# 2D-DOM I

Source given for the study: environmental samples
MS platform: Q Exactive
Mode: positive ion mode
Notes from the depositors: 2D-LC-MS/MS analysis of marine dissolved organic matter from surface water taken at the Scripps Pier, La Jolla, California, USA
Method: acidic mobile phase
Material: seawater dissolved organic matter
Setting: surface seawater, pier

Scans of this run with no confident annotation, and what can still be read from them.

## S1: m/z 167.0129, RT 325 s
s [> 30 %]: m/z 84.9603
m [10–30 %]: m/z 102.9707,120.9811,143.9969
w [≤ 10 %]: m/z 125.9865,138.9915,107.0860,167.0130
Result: Reads as inorganic or metal-containing ion. (p = 0.80)

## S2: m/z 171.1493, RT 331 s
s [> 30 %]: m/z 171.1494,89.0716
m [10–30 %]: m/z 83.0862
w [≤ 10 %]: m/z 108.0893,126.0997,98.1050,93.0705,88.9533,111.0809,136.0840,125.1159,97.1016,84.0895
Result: Ion C9H19N2O+, likely [M+H]+ of C9H18N2O; structure open. (p = 0.90).
Structure candidates for C9H18N2O [M+H]+, most likely first: 2-amino-N-cyclohexylpropanamide, CC(N)C(=O)NC1CCCCC1, p=4% | 2-(methylamino)-N-(1-methylcyclopentyl)acetamide, CNCC(=O)NC1(C)CCCC1, p=4% | 1-Cyclohexyl-3-ethylurea, CCNC(=O)NC1CCCCC1, p=4% | other, p=88%
Peaks: 83.0862 = C6H11+ (loss of C3H8N2O) | 89.0716 = C3H9N2O+ (loss of C6H10) | 93.0705 = C7H9+ (loss of C2H10N2O) | 171.1494 = C9H19N2O+ precursor

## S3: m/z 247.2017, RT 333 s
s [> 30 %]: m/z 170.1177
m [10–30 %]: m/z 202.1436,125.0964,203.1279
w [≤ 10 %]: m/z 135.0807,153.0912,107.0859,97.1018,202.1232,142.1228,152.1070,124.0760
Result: Tentative composition C12H27N2O3+. (p = 0.63).
Peaks: 97.1018 = C7H13+ | 107.0859 = C8H11+ | 125.0964 = C8H13O+ | 135.0807 = C9H11O+ | 170.1177 = C9H16NO2+ (loss of C3H11NO) | 202.1436 = C10H20NO3+ (loss of C2H7N)

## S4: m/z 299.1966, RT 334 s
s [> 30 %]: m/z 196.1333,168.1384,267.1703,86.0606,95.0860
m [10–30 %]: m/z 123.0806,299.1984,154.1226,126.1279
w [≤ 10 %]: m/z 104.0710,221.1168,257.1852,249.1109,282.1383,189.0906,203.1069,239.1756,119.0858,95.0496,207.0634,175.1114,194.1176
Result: Neutral losses: CH4O to 267.1703. Formula candidates: C15H27N2O4+ (score 0.66, explains 89%). The first would be C15H26N2O4 as [M+H]+. If C15H27N2O4+: fragment formulas: 267.1703 C14H23N2O3+, 221.1168 C13H17O3+, 196.1333 C11H18NO2+, 168.1384 C10H18NO+, 154.1226 C9H16NO+, 126.1279 C8H16N+, 123.0806 C8H11O+, 104.0710 C4H10NO2+, 95.0860 C7H11+, 86.0606 C4H8NO+.

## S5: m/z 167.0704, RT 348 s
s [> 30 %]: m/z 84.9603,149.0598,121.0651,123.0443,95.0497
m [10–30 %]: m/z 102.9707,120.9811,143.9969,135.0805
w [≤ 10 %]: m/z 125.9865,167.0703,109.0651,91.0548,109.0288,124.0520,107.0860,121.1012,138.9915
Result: Ion C9H11O3+, likely [M+H]+ of C9H10O3; structure open. (p = 0.88).
Structure candidates for C9H10O3 [M+H]+, most likely first: 2-(4-methoxyphenoxy)acetaldehyde, COc1ccc(OCC=O)cc1, p=24% | other, p=76%
Peaks: 91.0548 = C7H7+ (loss of C2H4O3) | 95.0497 = C6H7O+ (loss of C3H4O2) | 109.0651 = C7H9O+ (loss of C2H2O2) | 121.0651 = C8H9O+ (loss of CH2O2) | 123.0443 = C7H7O2+ (loss of C2H4O) | 149.0598 = C9H9O2+ (loss of H2O) | 167.0703 = C9H11O3+ precursor

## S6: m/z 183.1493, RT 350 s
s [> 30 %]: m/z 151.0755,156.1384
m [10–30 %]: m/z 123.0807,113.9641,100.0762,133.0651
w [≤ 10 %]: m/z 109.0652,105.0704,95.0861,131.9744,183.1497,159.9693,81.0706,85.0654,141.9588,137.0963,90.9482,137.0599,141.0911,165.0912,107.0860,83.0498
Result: Tentative composition C10H19N2O+. This scan alone may not settle the call. Much of the strong signal is not assigned to this ion.

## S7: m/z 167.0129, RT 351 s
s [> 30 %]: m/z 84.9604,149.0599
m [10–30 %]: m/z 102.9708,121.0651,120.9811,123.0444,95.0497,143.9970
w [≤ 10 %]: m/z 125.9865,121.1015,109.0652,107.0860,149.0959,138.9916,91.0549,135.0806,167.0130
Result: Reads as inorganic or metal-containing ion. This scan alone may not settle the call. (p = 0.78)

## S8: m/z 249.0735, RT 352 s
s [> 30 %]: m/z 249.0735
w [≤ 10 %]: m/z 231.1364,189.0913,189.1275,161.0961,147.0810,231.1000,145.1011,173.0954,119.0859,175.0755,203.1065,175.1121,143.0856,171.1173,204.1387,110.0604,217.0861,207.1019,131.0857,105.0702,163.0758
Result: The ion is C11H14NaO5+. This ion alone may not settle the call.
